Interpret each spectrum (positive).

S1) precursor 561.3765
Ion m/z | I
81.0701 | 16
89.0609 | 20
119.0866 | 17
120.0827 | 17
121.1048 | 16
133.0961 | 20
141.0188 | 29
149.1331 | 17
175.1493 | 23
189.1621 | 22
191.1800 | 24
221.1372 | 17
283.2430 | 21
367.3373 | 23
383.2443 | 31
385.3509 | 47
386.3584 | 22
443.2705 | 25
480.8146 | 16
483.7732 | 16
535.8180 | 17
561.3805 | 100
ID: Fragments with one fitting formula: 149.1331 C11H17+, 141.0188 C6H5O4+, 81.0701 C6H9+. RT 350 s.

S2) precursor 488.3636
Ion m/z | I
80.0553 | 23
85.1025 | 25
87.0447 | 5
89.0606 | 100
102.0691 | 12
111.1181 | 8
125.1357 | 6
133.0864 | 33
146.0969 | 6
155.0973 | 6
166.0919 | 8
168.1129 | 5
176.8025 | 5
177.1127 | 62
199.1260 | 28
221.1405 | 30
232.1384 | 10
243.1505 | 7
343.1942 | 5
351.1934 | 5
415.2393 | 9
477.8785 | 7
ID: Fragments with one fitting formula: 168.1129 C8H14N3O+, 146.0969 C10H12N+, 133.0864 C6H13O3+, 87.0447 C4H7O2+. RT 496 s.

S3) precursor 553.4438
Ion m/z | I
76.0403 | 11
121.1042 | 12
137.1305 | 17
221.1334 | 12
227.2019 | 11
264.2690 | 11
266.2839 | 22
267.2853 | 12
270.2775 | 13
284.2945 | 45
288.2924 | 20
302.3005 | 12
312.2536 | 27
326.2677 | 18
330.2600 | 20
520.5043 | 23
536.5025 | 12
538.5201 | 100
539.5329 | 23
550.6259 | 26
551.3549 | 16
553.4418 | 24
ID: Unassigned. RT 569 s.

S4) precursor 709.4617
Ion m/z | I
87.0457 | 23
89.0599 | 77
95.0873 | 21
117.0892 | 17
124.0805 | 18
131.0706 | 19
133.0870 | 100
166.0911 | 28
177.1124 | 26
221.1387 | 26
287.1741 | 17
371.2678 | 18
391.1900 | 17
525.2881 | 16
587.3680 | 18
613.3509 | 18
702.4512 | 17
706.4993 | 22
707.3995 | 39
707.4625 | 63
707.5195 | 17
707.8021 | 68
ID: Fragments with one fitting formula: 131.0706 C6H11O3+, 89.0599 C4H9O2+. RT 404 s.

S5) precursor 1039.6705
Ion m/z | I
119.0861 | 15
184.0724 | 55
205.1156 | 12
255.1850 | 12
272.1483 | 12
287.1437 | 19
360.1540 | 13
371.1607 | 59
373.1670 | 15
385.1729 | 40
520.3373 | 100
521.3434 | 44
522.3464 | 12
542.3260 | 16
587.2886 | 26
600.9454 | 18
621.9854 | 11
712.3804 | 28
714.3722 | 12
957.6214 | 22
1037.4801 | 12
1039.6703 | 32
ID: Ion formula C52H101N2O14P2+; adduct and structure open. This ion alone may not settle the call. RT 341 s.

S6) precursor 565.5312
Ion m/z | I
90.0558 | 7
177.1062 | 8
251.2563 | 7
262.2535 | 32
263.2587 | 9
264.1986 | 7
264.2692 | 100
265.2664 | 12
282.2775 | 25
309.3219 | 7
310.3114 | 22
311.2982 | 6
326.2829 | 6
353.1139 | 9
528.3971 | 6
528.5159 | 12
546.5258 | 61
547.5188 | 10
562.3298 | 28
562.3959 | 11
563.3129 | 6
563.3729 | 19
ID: Likely formula C35H65NO3 ([M+NH4]+, ion C35H69N2O3+). RT 600 s.

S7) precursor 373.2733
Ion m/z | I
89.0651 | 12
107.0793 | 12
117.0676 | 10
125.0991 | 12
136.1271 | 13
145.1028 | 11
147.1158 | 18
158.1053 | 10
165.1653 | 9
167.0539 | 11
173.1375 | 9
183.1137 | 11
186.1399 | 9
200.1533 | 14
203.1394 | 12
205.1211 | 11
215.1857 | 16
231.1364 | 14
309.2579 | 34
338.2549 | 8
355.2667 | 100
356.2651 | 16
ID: Ion formula C24H37O3+; adduct and structure open. RT 470 s.

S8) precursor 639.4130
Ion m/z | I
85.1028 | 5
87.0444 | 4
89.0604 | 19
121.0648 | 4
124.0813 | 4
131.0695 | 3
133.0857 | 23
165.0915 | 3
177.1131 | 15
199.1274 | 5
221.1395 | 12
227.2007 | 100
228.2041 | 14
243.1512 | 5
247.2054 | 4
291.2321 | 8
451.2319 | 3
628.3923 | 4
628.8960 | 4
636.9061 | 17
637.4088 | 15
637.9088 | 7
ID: Best ion formula, uncertain: C35H59O10+. This scan alone may not settle the call. (p = 0.54). RT 374 s.
Structure candidates for C35H58O10 [M+H]+, most likely first: CCCCCCC1C(=O)OC(C)C(O)C=CC=CC=CC=CC=C(C)C(O)CC(O)CC(O)CC(O)CC(O)CC(O)CC1O, p=0.27; not listed, p=0.73
Annotated peaks: m/z 87.0444 C4H7O2+; m/z 121.0648 C8H9O+; m/z 227.2007 C14H27O2+; m/z 247.2054 C17H27O+; m/z 291.2321 C19H31O2+

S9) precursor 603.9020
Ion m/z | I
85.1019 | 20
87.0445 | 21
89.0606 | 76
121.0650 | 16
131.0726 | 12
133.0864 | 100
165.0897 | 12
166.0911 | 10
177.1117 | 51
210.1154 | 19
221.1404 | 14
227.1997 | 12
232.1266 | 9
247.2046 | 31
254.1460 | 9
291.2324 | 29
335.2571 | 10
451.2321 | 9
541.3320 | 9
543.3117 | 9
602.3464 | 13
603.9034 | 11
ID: Fragments with one fitting formula: 133.0864 C6H13O3+, 121.0650 C8H9O+, 87.0445 C4H7O2+, 85.1019 C6H13+. RT 376 s.

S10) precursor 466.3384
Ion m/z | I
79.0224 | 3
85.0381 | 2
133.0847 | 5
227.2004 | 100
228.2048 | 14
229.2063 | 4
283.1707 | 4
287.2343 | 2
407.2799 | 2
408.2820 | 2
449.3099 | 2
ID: Unknown. RT 410 s.

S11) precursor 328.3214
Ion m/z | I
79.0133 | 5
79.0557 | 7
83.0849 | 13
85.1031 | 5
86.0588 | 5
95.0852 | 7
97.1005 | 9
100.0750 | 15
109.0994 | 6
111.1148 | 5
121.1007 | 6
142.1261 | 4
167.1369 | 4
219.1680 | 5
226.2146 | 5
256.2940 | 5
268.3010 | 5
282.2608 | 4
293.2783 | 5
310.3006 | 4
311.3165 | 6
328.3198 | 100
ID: Losses from the precursor: C2H4O2 to 268.3010. Fragments with one fitting formula: 95.0852 C7H11+. RT 469 s.

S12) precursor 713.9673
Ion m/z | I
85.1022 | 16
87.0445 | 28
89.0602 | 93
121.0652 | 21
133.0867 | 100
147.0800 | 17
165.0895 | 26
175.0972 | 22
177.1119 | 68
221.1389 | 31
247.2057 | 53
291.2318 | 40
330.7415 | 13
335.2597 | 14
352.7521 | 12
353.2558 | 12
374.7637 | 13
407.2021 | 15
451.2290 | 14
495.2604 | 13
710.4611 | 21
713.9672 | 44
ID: Fragments with one fitting formula: 133.0867 C6H13O3+, 121.0652 C8H9O+, 89.0602 C4H9O2+, 87.0445 C4H7O2+. RT 373 s.

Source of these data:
Species: Homo sapiens
Acquired on: maXis impact HD
Preparation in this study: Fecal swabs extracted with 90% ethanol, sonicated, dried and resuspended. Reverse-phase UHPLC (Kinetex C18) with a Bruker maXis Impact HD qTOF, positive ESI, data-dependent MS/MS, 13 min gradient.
Material: stool (fecal swab)
Extract: 90% ethanol-water
Method: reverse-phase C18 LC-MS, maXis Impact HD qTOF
Data set: American Gut Phase 1 - Metabolomics
